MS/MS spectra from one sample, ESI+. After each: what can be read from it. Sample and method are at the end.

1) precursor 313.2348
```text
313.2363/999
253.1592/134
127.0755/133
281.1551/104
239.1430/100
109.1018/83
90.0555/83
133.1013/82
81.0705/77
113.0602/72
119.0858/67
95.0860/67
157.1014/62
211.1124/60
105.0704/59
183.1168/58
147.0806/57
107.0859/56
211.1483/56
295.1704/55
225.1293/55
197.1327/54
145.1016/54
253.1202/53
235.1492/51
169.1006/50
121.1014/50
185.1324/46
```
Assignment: Ion formula C16H34NaO4+; adduct and structure open. This ion alone may not settle the call. Retention time: 621 s.

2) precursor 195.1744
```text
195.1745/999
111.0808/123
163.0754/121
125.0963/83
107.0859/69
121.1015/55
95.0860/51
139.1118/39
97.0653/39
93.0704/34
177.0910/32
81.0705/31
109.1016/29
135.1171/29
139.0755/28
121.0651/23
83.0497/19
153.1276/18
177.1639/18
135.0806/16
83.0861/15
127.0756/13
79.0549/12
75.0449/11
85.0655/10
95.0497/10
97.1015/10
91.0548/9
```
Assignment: Likely formula C13H22O ([M+H]+, ion C13H23O+). (p = 0.87). Retention time: 624 s.
Fragment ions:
  79.0549 C6H7+
  81.0705 C6H9+
  83.0497 C5H7O+
  83.0861 C6H11+
  85.0655 C5H9O+
  91.0548 C7H7+
  93.0704 C7H9+
  95.0497 C6H7O+
  95.0860 C7H11+
  97.0653 C6H9O+ loss of C7H14
  97.1015 C7H13+ loss of C6H10O
  107.0859 C8H11+ loss of C5H12O
  109.1016 C8H13+ loss of C5H10O
  111.0808 C7H11O+ loss of C6H12
  121.1015 C9H13+ loss of C4H10O
  125.0963 C8H13O+ loss of C5H10
  135.1171 C10H15+ loss of C3H8O
  139.1118 C9H15O+ loss of C4H8
  153.1276 C10H17O+ loss of C3H6
  177.1639 C13H21+ loss of H2O
  195.1745 C13H23O+ (precursor)

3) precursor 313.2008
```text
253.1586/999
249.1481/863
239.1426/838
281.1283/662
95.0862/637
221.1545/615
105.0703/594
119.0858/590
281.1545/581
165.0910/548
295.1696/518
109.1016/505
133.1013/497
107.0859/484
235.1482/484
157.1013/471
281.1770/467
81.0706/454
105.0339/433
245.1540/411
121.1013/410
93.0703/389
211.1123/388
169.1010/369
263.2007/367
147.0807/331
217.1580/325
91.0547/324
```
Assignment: Best ion formula, uncertain: C17H29O5+. (p = 0.57). Retention time: 624 s.
Ranked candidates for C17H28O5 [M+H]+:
  CCC=CC=CCCC1(OC)CCC(C(C)C(=O)OC)OO1: 34%
  CC=CC=CCCCC1(OC)CCC(C(C)C(=O)OC)OO1: 3%
  something else: 63%
Fragment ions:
  81.0706 C6H9+
  91.0547 C7H7+
  93.0703 C7H9+
  95.0862 C7H11+
  105.0339 C7H5O+
  105.0703 C8H9+
  107.0859 C8H11+
  109.1016 C8H13+
  119.0858 C9H11+
  121.1013 C9H13+
  133.1013 C10H13+
  147.0807 C10H11O+
  157.1013 C12H13+
  165.0910 C10H13O2+
  169.1010 C13H13+
  211.1123 C15H15O+
  221.1545 C14H21O2+ loss of C3H8O3
  245.1540 C16H21O2+ loss of CH8O3

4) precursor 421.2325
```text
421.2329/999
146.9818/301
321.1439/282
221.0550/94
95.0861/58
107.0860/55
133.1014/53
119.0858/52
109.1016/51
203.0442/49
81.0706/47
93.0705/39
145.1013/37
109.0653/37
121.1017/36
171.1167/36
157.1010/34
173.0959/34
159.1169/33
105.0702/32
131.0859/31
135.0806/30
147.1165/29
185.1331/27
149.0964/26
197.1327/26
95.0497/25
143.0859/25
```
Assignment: [M+Na]+ of C18H39O7P, probably Tri(butoxyethyl)phosphate, CCCCOCCOP(=O)(OCCOCCCC)OCCOCCCC. Class: Organic phosphoric acids and derivatives. (p = 0.78). Retention time: 625 s.
Ranked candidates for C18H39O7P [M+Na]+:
  Tri(butoxyethyl)phosphate, CCCCOCCOP(=O)(OCCOCCCC)OCCOCCCC: 82%
  tris[2-(2-methylpropoxy)ethyl] phosphate, CC(C)COCCOP(=O)(OCCOCC(C)C)OCCOCC(C)C: 9%
  something else: 9%
Fragment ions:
  81.0706 C6H9+
  93.0705 C7H9+
  95.0497 C6H7O+
  95.0861 C7H11+
  105.0702 C8H9+
  107.0860 C8H11+
  109.0653 C7H9O+
  109.1016 C8H13+
  119.0858 C9H11+
  121.1017 C9H13+
  131.0859 C10H11+
  133.1014 C10H13+
  135.0806 C9H11O+
  143.0859 C11H11+
  145.1013 C11H13+
  146.9818 C2H5NaO4P+
  147.1165 C11H15+
  149.0964 C10H13O+
  157.1010 C12H13+
  159.1169 C12H15+
  171.1167 C13H15+
  173.0959 C12H13O+
  185.1331 C14H17+
  197.1327 C15H17+
  203.0442 C6H13NaO4P+
  221.0550 C6H15NaO5P+
  321.1439 C12H27NaO6P+
  421.2329 C18H39NaO7P+ (precursor)

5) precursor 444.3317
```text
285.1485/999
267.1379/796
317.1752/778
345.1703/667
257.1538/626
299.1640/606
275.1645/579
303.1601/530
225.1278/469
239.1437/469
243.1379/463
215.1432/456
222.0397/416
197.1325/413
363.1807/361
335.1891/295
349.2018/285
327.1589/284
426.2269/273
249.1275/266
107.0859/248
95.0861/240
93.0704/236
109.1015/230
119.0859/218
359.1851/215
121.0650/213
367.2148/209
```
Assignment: Ion formula C24H46NO6+; adduct and structure open. This scan alone may not settle the call. Much of the strong signal is not assigned to this ion. Retention time: 625 s.

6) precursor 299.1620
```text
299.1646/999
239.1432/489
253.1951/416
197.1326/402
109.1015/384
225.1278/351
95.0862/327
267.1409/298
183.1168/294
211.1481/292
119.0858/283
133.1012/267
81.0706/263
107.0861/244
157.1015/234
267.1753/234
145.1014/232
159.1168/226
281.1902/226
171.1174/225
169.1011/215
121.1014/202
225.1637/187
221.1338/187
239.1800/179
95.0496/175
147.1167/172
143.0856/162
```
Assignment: Best ion formula, uncertain: C19H23O3+. (p = 0.64). Retention time: 626 s.
Fragment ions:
  81.0706 C6H9+
  95.0496 C6H7O+
  95.0862 C7H11+
  107.0861 C8H11+
  109.1015 C8H13+
  119.0858 C9H11+
  121.1014 C9H13+
  133.1012 C10H13+
  143.0856 C11H11+
  145.1014 C11H13+
  147.1167 C11H15+
  157.1015 C12H13+
  159.1168 C12H15+
  169.1011 C13H13+
  171.1174 C13H15+
  183.1168 C14H15+
  197.1326 C15H17+
  211.1481 C16H19+ loss of C3H4O3
  221.1338 C17H17+ loss of C2H6O3
  225.1278 C16H17O+ loss of C3H6O2
  225.1637 C17H21+ loss of C2H2O3
  239.1432 C17H19O+ loss of C2H4O2
  299.1646 C19H23O3+ (precursor)

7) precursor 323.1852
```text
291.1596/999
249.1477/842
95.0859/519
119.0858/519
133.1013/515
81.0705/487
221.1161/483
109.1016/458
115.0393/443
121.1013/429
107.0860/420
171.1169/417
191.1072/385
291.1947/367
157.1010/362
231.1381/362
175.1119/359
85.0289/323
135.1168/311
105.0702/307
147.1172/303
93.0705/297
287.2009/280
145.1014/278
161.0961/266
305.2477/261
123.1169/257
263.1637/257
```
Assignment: Likely formula C18H26O5 ([M+H]+, ion C18H27O5+). This scan alone may not settle the call. (p = 0.79). Retention time: 627 s.
Fragment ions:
  81.0705 C6H9+
  85.0289 C4H5O2+
  93.0705 C7H9+
  95.0859 C7H11+
  105.0702 C8H9+
  107.0860 C8H11+
  109.1016 C8H13+
  115.0393 C5H7O3+
  119.0858 C9H11+
  121.1013 C9H13+
  123.1169 C9H15+
  133.1013 C10H13+
  135.1168 C10H15+
  145.1014 C11H13+
  147.1172 C11H15+
  157.1010 C12H13+
  161.0961 C11H13O+
  171.1169 C13H15+
  175.1119 C12H15O+
  191.1072 C12H15O2+
  231.1381 C15H19O2+ loss of C3H8O3
  291.1596 C17H23O4+ loss of CH4O

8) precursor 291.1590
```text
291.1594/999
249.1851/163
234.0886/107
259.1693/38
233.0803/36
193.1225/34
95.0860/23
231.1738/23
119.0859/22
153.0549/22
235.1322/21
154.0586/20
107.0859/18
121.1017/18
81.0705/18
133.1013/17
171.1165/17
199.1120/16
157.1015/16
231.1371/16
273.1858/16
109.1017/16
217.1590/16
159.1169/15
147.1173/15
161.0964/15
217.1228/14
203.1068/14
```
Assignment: Likely formula C17H22O4 ([M+H]+, ion C17H23O4+). (p = 0.89). Retention time: 630 s.
Fragment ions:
  81.0705 C6H9+
  95.0860 C7H11+
  107.0859 C8H11+
  109.1017 C8H13+
  119.0859 C9H11+
  121.1017 C9H13+
  133.1013 C10H13+
  147.1173 C11H15+
  153.0549 C8H9O3+
  157.1015 C12H13+
  159.1169 C12H15+
  161.0964 C11H13O+
  171.1165 C13H15+
  193.1225 C12H17O2+ loss of C5H6O2
  199.1120 C14H15O+ loss of C3H8O3
  203.1068 C13H15O2+ loss of C4H8O2
  217.1228 C14H17O2+ loss of C3H6O2
  217.1590 C15H21O+ loss of C2H2O3
  234.0886 C13H14O4+•
  291.1594 C17H23O4+ (precursor)

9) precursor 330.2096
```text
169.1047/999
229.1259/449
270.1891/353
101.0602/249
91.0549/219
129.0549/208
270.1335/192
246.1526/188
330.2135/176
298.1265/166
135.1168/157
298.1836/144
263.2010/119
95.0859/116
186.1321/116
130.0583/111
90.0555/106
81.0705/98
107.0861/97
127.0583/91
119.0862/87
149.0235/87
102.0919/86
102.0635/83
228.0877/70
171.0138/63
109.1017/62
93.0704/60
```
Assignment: Likely formula C17H31NO3S ([M+H]+, ion C17H32NO3S+). This scan alone may not settle the call. (p = 0.86). Retention time: 630 s.
Fragment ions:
  81.0705 C6H9+
  90.0555 C3H8NO2+
  91.0549 C7H7+
  93.0704 C7H9+
  95.0859 C7H11+
  101.0602 C5H9O2+
  102.0919 C5H12NO+
  107.0861 C8H11+
  109.1017 C8H13+
  119.0862 C9H11+
  127.0583 C7H11S+
  129.0549 C6H9O3+
  135.1168 C10H15+
  169.1047 C10H17S+
  186.1321 C10H20NS+
  229.1259 C12H21O2S+
  246.1526 C12H24NO2S+ loss of C5H8O
  263.2010 C17H27O2+ loss of H5NOS
  270.1891 C15H28NOS+ loss of C2H4O2
  298.1836 C16H28NO2S+ loss of CH4O
  330.2135 C17H32NO3S+ (precursor)

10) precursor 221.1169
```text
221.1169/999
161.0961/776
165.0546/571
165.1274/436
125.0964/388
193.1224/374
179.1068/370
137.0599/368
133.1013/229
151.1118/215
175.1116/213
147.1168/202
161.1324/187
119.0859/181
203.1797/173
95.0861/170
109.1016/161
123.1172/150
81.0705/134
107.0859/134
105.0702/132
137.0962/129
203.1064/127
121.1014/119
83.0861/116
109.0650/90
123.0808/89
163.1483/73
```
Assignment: Ion formula C13H17O3+; adduct and structure open. This scan alone may not settle the call. (p = 0.97). Retention time: 632 s.
Fragment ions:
  81.0705 C6H9+
  83.0861 C6H11+
  95.0861 C7H11+
  105.0702 C8H9+
  107.0859 C8H11+
  109.0650 C7H9O+
  109.1016 C8H13+
  119.0859 C9H11+
  121.1014 C9H13+
  123.0808 C8H11O+ loss of C5H6O2
  123.1172 C9H15+ loss of C4H2O3
  125.0964 C8H13O+ loss of C5H4O2
  133.1013 C10H13+ loss of C3H4O3
  137.0599 C8H9O2+ loss of C5H8O
  137.0962 C9H13O+ loss of C4H4O2
  147.1168 C11H15+ loss of C2H2O3
  151.1118 C10H15O+ loss of C3H2O2
  161.0961 C11H13O+ loss of C2H4O2
  165.0546 C9H9O3+ loss of C4H8
  165.1274 C11H17O+ loss of C2O2
  175.1116 C12H15O+ loss of CH2O2
  179.1068 C11H15O2+ loss of C2H2O
  193.1224 C12H17O2+ loss of CO
  203.1064 C13H15O2+ loss of H2O
  221.1169 C13H17O3+ (precursor)

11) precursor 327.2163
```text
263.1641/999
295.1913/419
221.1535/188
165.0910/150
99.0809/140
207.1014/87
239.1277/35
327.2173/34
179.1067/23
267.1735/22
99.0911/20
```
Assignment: Best ion formula, uncertain: C18H31O5+. (p = 0.75). Retention time: 634 s.
Fragment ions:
  99.0809 C6H11O+
  165.0910 C10H13O2+
  221.1535 C14H21O2+
  263.1641 C16H23O3+ loss of C2H8O2
  295.1913 C17H27O4+ loss of CH4O
  327.2173 C18H31O5+ (precursor)

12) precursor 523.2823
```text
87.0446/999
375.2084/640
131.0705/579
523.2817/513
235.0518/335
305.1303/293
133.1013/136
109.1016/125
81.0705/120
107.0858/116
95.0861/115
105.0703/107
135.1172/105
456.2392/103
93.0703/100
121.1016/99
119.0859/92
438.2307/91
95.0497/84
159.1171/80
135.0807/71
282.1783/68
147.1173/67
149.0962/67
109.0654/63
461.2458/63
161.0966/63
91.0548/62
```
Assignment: By mass alone: 159.1171 C12H15+, 149.0962 C10H13O+, 147.1173 C11H15+, 135.1172 C10H15+, 135.0807 C9H11O+, 133.1013 C10H13+, 131.0705 C6H11O3+, 121.1016 C9H13+, 119.0859 C9H11+, 109.1016 C8H13+, 109.0654 C7H9O+, 107.0858 C8H11+, 105.0703 C8H9+, 95.0861 C7H11+, 95.0497 C6H7O+, 93.0703 C7H9+, 91.0548 C7H7+, 87.0446 C4H7O2+, 81.0705 C6H9+. No confident formula. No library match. Retention time: 634 s.

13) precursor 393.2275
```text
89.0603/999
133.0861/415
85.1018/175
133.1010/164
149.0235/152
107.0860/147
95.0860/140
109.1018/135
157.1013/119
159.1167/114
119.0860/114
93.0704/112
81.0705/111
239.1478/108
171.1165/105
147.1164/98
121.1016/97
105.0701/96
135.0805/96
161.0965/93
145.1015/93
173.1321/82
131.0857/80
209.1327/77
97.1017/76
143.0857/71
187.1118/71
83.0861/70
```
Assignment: Likely formula C22H32O6 ([M+H]+, ion C22H33O6+). This scan alone may not settle the call. (p = 0.91). Retention time: 636 s.
Fragment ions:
  81.0705 C6H9+
  83.0861 C6H11+
  85.1018 C6H13+
  93.0704 C7H9+
  95.0860 C7H11+
  97.1017 C7H13+
  105.0701 C8H9+
  107.0860 C8H11+
  109.1018 C8H13+
  119.0860 C9H11+
  121.1016 C9H13+
  131.0857 C10H11+
  133.1010 C10H13+
  135.0805 C9H11O+
  143.0857 C11H11+
  145.1015 C11H13+
  147.1164 C11H15+
  149.0235 C8H5O3+
  157.1013 C12H13+
  159.1167 C12H15+
  161.0965 C11H13O+
  171.1165 C13H15+
  173.1321 C13H17+
  187.1118 C13H15O+
  209.1327 C16H17+

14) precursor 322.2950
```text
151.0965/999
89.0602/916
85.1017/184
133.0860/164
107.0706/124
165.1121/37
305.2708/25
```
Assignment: [M+NH4]+ of C17H36O4; a weak lead is 2-[2-(2-undecoxyethoxy)ethoxy]ethanol, CCCCCCCCCCCOCCOCCOCCO or something close to it. Class: Organooxygen compounds. (p = 0.69). Retention time: 636 s.
Ranked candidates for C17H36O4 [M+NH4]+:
  2-[2-(2-undecoxyethoxy)ethoxy]ethanol, CCCCCCCCCCCOCCOCCOCCO: 69%
  2-[2-[2-(9-methyldecoxy)ethoxy]ethoxy]ethanol, CC(C)CCCCCCCCOCCOCCOCCO: 7%
  something else: 24%
Fragment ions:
  85.1017 C6H13+
  107.0706 C4H11O3+
  151.0965 C6H15O4+

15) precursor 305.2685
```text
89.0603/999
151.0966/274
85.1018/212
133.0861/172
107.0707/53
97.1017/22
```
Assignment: Likely 2-[2-(2-undecoxyethoxy)ethoxy]ethanol, CCCCCCCCCCCOCCOCCOCCO or a close isomer (C17H36O4, [M+H]+). Class: Organooxygen compounds. (p = 0.71). Retention time: 637 s.
Ranked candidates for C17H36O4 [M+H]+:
  2-[2-(2-undecoxyethoxy)ethoxy]ethanol, CCCCCCCCCCCOCCOCCOCCO: 71%
  2-[2-[2-(8-methyldecoxy)ethoxy]ethoxy]ethanol, CCC(C)CCCCCCCOCCOCCOCCO: 3%
  something else: 26%
Fragment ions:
  85.1018 C6H13+
  107.0707 C4H11O3+
  151.0966 C6H15O4+

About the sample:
Source given for the study: environmental samples
MS platform: Q Exactive
Preparation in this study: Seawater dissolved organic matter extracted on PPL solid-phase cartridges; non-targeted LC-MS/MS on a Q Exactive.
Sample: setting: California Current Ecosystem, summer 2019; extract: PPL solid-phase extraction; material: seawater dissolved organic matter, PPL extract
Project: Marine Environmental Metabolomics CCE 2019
